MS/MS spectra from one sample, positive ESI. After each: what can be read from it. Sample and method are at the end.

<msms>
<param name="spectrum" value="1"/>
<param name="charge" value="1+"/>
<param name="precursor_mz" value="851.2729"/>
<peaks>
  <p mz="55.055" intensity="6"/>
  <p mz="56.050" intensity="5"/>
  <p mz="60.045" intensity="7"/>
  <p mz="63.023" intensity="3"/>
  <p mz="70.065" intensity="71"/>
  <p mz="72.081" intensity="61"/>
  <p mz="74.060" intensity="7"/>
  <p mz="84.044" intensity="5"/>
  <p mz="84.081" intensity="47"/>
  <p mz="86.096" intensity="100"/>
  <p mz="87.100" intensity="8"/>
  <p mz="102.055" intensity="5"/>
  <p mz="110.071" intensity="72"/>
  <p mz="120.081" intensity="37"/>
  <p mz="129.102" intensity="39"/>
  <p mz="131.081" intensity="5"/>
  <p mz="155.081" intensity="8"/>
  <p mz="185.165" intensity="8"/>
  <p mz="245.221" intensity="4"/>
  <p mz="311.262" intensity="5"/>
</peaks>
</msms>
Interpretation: Fragments with one fitting formula: 155.081 C7H11N2O2+, 131.081 C5H11N2O2+, 129.102 C6H13N2O+, 120.081 C8H10N+, 110.071 C5H8N3+, 102.055 C4H8NO2+, 86.096 C5H12N+, 84.081 C5H10N+, 74.060 C3H8NO+, 72.081 C4H10N+, 70.065 C4H8N+, 60.045 C2H6NO+, 55.055 C4H7+. Commonly read as 120.081 (phenylalanine immonium), 110.071 (histidine immonium), 86.096 (leucine or isoleucine immonium), though other structures fit. No confident formula. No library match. Retention time: 274 s.

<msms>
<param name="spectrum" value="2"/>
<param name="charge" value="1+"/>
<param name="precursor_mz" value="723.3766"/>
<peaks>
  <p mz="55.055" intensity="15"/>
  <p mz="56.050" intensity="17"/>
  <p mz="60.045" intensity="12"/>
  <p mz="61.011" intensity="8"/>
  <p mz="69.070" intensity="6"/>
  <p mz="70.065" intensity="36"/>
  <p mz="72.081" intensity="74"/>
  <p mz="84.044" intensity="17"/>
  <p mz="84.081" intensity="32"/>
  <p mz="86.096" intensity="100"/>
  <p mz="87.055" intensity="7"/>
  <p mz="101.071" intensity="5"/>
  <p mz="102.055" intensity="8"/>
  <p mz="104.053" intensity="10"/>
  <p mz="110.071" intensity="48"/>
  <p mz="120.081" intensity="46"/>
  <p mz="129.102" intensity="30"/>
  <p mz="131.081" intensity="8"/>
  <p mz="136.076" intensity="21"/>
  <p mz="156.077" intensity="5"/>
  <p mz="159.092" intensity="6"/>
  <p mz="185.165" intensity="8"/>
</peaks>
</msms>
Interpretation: Fragments with one fitting formula: 159.092 C10H11N2+, 136.076 C8H10NO+, 131.081 C5H11N2O2+, 129.102 C6H13N2O+, 120.081 C8H10N+, 110.071 C5H8N3+, 102.055 C4H8NO2+, 101.071 C4H9N2O+, 87.055 C3H7N2O+, 86.096 C5H12N+, 84.081 C5H10N+, 84.044 C4H6NO+, 72.081 C4H10N+, 70.065 C4H8N+, 69.070 C5H9+, 60.045 C2H6NO+, 56.050 C3H6N+, 55.055 C4H7+. Commonly read as 136.076 (tyrosine immonium), 120.081 (phenylalanine immonium), 110.071 (histidine immonium), though other structures fit. No confident formula. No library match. Retention time: 277 s.

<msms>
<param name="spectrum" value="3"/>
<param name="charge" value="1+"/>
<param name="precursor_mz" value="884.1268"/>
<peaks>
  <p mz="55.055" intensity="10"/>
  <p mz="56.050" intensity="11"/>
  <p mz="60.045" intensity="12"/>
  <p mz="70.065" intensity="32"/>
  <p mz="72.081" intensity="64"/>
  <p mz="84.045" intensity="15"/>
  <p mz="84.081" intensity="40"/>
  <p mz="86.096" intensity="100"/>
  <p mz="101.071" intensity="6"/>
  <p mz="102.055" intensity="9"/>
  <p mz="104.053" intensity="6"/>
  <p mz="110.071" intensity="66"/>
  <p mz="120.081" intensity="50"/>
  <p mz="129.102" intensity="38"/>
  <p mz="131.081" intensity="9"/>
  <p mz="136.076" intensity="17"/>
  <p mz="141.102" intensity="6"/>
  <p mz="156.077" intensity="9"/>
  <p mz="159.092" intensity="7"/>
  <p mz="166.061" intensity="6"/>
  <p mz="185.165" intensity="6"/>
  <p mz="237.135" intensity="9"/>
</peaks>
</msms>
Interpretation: Fragments with one fitting formula: 159.092 C10H11N2+, 141.102 C7H13N2O+, 136.076 C8H10NO+, 131.081 C5H11N2O2+, 129.102 C6H13N2O+, 120.081 C8H10N+, 110.071 C5H8N3+, 102.055 C4H8NO2+, 101.071 C4H9N2O+, 86.096 C5H12N+, 84.081 C5H10N+, 84.045 C4H6NO+, 72.081 C4H10N+, 70.065 C4H8N+, 60.045 C2H6NO+, 56.050 C3H6N+, 55.055 C4H7+. Commonly read as 136.076 (tyrosine immonium), 120.081 (phenylalanine immonium), 110.071 (histidine immonium), though other structures fit. No confident formula. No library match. Retention time: 278 s.

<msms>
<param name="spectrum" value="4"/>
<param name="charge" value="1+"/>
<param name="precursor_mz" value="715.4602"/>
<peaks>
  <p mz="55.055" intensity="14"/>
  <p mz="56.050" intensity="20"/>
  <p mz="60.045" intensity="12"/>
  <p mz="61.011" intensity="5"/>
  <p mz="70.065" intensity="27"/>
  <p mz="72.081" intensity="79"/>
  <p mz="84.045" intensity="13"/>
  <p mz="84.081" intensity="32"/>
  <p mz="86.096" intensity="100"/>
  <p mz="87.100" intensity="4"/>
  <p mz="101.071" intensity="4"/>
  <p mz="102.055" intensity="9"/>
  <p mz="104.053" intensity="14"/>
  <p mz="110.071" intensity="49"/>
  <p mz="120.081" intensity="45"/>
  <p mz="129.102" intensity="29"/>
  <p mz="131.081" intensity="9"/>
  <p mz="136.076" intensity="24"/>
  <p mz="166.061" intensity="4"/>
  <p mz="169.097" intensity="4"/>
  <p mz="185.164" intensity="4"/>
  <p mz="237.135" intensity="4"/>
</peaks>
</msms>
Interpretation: Fragments with one fitting formula: 136.076 C8H10NO+, 131.081 C5H11N2O2+, 129.102 C6H13N2O+, 120.081 C8H10N+, 110.071 C5H8N3+, 102.055 C4H8NO2+, 86.096 C5H12N+, 84.081 C5H10N+, 84.045 C4H6NO+, 72.081 C4H10N+, 70.065 C4H8N+, 60.045 C2H6NO+, 56.050 C3H6N+, 55.055 C4H7+. Commonly read as 136.076 (tyrosine immonium), 120.081 (phenylalanine immonium), 110.071 (histidine immonium), though other structures fit. No confident formula. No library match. Retention time: 289 s.

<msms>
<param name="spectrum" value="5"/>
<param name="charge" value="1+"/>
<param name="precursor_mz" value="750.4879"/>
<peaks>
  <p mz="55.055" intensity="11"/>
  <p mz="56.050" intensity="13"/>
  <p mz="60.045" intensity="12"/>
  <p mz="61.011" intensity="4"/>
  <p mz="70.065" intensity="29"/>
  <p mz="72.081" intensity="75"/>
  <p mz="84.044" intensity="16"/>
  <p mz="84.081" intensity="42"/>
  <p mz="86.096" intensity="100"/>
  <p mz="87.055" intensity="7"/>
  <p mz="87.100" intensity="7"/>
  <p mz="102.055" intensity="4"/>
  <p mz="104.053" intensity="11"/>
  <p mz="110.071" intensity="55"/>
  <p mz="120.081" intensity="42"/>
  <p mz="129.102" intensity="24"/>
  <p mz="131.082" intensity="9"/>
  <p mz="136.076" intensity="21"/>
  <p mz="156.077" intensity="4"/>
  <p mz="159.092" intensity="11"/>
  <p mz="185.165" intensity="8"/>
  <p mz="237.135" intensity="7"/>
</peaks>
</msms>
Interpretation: Fragments with one fitting formula: 159.092 C10H11N2+, 136.076 C8H10NO+, 131.082 C5H11N2O2+, 129.102 C6H13N2O+, 120.081 C8H10N+, 110.071 C5H8N3+, 87.055 C3H7N2O+, 86.096 C5H12N+, 84.081 C5H10N+, 84.044 C4H6NO+, 72.081 C4H10N+, 70.065 C4H8N+, 60.045 C2H6NO+, 56.050 C3H6N+, 55.055 C4H7+. Commonly read as 136.076 (tyrosine immonium), 120.081 (phenylalanine immonium), 110.071 (histidine immonium), though other structures fit. No confident formula. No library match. Retention time: 291 s.

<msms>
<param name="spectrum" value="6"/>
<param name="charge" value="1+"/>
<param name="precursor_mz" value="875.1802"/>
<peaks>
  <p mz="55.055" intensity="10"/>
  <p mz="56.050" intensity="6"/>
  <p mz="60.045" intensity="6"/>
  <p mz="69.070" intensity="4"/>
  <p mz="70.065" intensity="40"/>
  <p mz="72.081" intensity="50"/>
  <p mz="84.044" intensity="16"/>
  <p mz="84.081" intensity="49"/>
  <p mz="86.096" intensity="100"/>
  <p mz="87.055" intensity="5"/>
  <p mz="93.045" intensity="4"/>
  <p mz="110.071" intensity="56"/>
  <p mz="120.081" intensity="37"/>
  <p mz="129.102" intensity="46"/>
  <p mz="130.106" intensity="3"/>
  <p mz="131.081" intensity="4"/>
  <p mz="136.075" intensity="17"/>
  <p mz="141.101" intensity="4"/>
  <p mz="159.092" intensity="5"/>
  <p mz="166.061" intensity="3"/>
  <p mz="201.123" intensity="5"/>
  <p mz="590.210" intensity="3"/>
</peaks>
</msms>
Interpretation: Fragments with one fitting formula: 136.075 C8H10NO+, 129.102 C6H13N2O+, 120.081 C8H10N+, 110.071 C5H8N3+, 86.096 C5H12N+, 84.081 C5H10N+, 84.044 C4H6NO+, 72.081 C4H10N+, 70.065 C4H8N+, 60.045 C2H6NO+, 56.050 C3H6N+, 55.055 C4H7+. Commonly read as 136.075 (tyrosine immonium), 120.081 (phenylalanine immonium), 110.071 (histidine immonium), though other structures fit. No confident formula. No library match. Retention time: 298 s.

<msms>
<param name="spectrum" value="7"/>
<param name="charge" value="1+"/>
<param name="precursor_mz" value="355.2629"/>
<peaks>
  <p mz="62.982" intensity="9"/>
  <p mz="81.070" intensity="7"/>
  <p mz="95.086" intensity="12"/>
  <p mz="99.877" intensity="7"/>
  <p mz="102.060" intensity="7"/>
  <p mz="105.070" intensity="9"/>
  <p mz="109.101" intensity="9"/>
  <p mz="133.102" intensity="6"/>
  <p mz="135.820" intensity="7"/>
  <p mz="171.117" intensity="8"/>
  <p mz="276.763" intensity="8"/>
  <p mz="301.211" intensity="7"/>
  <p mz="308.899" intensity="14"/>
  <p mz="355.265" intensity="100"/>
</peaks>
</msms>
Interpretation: Best ion formula, uncertain: C24H35O2+. Retention time: 300 s.

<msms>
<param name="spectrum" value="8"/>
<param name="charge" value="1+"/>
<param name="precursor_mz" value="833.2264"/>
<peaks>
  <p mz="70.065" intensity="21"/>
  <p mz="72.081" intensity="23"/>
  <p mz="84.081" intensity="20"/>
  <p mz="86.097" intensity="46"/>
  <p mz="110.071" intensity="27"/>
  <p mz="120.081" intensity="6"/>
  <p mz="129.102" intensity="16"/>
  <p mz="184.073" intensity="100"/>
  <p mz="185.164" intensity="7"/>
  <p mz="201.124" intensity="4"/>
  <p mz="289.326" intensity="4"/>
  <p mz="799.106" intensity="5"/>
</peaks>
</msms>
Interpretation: Fragments with one fitting formula: 129.102 C6H13N2O+, 120.081 C8H10N+, 110.071 C5H8N3+, 86.097 C5H12N+, 84.081 C5H10N+, 72.081 C4H10N+, 70.065 C4H8N+. Commonly read as 110.071 (histidine immonium), 84.081 (lysine or pipecolate immonium), 70.065 (proline immonium), though other structures fit. No confident formula. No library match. Retention time: 303 s.

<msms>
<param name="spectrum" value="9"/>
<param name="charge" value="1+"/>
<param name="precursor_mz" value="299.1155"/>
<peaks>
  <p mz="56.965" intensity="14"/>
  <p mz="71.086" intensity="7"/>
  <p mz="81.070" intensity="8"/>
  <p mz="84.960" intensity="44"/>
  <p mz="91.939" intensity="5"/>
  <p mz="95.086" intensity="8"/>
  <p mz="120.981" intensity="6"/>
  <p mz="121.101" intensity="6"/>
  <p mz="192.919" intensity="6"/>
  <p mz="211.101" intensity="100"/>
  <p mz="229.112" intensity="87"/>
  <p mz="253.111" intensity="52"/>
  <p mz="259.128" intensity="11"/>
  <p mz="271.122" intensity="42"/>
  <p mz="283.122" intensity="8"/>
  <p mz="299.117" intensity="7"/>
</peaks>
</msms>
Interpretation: Losses from the precursor: CO to 271.122, CH2O2 to 253.111. Fragments with one fitting formula: 121.101 C9H13+, 95.086 C7H11+, 81.070 C6H9+, 71.086 C5H11+. No confident formula. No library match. Retention time: 310 s.

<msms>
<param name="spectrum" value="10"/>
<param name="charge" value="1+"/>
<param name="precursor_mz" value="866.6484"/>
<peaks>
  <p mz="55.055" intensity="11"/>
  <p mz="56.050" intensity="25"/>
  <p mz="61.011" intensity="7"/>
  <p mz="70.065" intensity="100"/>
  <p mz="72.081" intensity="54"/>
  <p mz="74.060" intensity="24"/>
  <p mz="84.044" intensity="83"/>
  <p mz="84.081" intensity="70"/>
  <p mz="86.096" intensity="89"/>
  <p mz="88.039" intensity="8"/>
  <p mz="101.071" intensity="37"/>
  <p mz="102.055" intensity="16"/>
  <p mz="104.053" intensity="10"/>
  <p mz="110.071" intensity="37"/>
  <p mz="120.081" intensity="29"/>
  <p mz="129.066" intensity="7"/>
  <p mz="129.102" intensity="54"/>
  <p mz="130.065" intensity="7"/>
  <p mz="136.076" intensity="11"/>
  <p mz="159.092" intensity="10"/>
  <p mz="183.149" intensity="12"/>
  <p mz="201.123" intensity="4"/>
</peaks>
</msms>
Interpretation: Fragments with one fitting formula: 159.092 C10H11N2+, 136.076 C8H10NO+, 130.065 C9H8N+, 129.102 C6H13N2O+, 129.066 C5H9N2O2+, 120.081 C8H10N+, 110.071 C5H8N3+, 102.055 C4H8NO2+, 101.071 C4H9N2O+, 88.039 C3H6NO2+, 86.096 C5H12N+, 84.081 C5H10N+, 84.044 C4H6NO+, 74.060 C3H8NO+, 72.081 C4H10N+, 70.065 C4H8N+, 56.050 C3H6N+, 55.055 C4H7+. Commonly read as 120.081 (phenylalanine immonium), 110.071 (histidine immonium), 86.096 (leucine or isoleucine immonium), though other structures fit. No confident formula. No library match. Retention time: 315 s.

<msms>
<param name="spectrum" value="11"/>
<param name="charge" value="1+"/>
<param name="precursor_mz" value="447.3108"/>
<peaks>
  <p mz="62.061" intensity="8"/>
  <p mz="81.070" intensity="8" label="C6H9+"/>
  <p mz="95.086" intensity="7" label="C7H11+"/>
  <p mz="97.065" intensity="67" label="C6H9O+"/>
  <p mz="97.101" intensity="10" label="C7H13+"/>
  <p mz="105.070" intensity="13" label="C8H9+"/>
  <p mz="119.049" intensity="12" label="C8H7O+"/>
  <p mz="121.065" intensity="11" label="C8H9O+"/>
  <p mz="143.086" intensity="12" label="C11H11+"/>
  <p mz="145.101" intensity="22" label="C11H13+"/>
  <p mz="159.117" intensity="11" label="C12H15+"/>
  <p mz="209.133" intensity="11" label="C16H17+"/>
  <p mz="241.161" intensity="8"/>
  <p mz="267.175" intensity="30"/>
  <p mz="268.182" intensity="9"/>
  <p mz="269.191" intensity="9" label="C19H25O+"/>
  <p mz="295.205" intensity="7"/>
  <p mz="365.284" intensity="12" label="C26H37O+ (loss of CH6O4)"/>
  <p mz="375.268" intensity="8" label="C27H35O+ (loss of H8O4)"/>
  <p mz="393.279" intensity="73" label="C27H37O2+ (loss of 3 H2O)"/>
  <p mz="411.290" intensity="100" label="C27H39O3+ (loss of 2 H2O)"/>
  <p mz="429.302" intensity="14"/>
</peaks>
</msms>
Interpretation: Likely formula C27H42O5 ([M+H]+, ion C27H43O5+). (p = 0.80). Retention time: 323 s.
Candidates for C27H42O5 [M+H]+, with the chance of each: 7alpha,12alpha-dihydroxy-3-oxocholest-4-en-27-oic acid, CC(CCCC(C)C1CCC2C3C(O)CC4=CC(=O)CCC4(C)C3CC(O)C12C)C(=O)O 35%; CC(CCC(O)C(C)C(=O)O)C1CCC2C3C(O)CC4=CC(=O)CCC4(C)C3CCC12C 7%; not listed 58%

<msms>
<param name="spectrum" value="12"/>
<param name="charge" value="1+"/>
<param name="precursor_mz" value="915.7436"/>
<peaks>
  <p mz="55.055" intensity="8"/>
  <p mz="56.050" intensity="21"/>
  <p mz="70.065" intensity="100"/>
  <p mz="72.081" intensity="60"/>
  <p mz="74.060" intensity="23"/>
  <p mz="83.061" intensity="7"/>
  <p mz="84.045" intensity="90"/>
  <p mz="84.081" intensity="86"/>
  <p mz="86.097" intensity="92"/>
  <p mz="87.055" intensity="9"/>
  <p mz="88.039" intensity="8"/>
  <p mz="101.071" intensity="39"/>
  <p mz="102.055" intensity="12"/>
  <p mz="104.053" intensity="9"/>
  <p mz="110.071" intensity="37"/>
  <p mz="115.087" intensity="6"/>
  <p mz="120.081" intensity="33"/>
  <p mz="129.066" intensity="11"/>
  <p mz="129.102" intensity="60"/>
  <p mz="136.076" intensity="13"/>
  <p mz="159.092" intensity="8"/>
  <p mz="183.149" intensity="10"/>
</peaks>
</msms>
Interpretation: Fragments with one fitting formula: 159.092 C10H11N2+, 136.076 C8H10NO+, 129.102 C6H13N2O+, 129.066 C5H9N2O2+, 120.081 C8H10N+, 115.087 C5H11N2O+, 110.071 C5H8N3+, 102.055 C4H8NO2+, 101.071 C4H9N2O+, 88.039 C3H6NO2+, 87.055 C3H7N2O+, 86.097 C5H12N+, 84.081 C5H10N+, 84.045 C4H6NO+, 83.061 C4H7N2+, 74.060 C3H8NO+, 72.081 C4H10N+, 70.065 C4H8N+, 56.050 C3H6N+, 55.055 C4H7+. Commonly read as 120.081 (phenylalanine immonium), 110.071 (histidine immonium), 86.097 (leucine or isoleucine immonium), though other structures fit. No confident formula. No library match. Retention time: 330 s.

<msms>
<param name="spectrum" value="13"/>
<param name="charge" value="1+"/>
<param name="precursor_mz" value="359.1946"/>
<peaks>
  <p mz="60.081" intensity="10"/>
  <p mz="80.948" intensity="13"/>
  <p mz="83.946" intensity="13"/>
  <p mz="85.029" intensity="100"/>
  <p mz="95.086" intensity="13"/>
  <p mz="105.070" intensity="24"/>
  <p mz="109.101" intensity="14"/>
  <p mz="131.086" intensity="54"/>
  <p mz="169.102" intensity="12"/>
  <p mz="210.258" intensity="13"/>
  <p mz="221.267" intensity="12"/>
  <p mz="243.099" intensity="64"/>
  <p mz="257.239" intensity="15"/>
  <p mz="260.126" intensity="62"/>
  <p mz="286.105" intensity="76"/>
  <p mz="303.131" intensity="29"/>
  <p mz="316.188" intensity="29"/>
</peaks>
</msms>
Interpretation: Fragments with one fitting formula: 131.086 C10H11+, 109.101 C8H13+, 105.070 C8H9+, 95.086 C7H11+, 85.029 C4H5O2+, 60.081 C3H10N+. Commonly read as 85.029 (the acylcarnitine marker), though other structures fit. No confident formula. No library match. Retention time: 333 s.

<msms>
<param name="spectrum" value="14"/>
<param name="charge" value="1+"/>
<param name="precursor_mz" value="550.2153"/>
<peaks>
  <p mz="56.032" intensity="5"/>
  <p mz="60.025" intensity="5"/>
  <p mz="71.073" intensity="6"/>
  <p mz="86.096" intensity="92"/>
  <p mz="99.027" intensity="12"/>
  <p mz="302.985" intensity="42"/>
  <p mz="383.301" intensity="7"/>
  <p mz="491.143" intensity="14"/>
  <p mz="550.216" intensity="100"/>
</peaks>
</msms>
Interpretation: Losses from the precursor: C3H9N to 491.143. Fragments with one fitting formula: 86.096 C5H12N+. Commonly read as 86.096 (leucine or isoleucine immonium), though other structures fit. No confident formula. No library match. Retention time: 340 s.

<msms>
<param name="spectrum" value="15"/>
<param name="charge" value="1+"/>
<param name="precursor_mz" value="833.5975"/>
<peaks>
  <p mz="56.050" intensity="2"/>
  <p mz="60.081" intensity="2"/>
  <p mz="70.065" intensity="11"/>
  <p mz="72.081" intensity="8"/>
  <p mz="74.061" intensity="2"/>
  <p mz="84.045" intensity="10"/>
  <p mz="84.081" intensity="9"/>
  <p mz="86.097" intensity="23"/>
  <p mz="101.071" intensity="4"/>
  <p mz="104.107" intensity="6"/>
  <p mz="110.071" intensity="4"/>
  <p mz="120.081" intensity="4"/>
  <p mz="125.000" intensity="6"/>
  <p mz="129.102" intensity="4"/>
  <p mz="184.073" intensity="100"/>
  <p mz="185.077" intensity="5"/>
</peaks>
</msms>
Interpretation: Fragments with one fitting formula: 104.107 C5H14NO+, 86.097 C5H12N+, 84.081 C5H10N+, 84.045 C4H6NO+, 72.081 C4H10N+, 70.065 C4H8N+. No confident formula. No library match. Retention time: 347 s.
